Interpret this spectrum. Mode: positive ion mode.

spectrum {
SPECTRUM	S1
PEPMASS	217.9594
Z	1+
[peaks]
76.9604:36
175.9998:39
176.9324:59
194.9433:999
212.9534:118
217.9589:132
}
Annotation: Reads as inorganic or metal-containing ion. Confidence 0.80. It comes off at 524 s.

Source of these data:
Sample origin: Escherichia coli
Acquired on: Q Exactive HF
Preparation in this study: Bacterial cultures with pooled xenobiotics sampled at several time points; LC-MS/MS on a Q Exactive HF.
Time: time point 1
Method: Q Exactive HF
Project: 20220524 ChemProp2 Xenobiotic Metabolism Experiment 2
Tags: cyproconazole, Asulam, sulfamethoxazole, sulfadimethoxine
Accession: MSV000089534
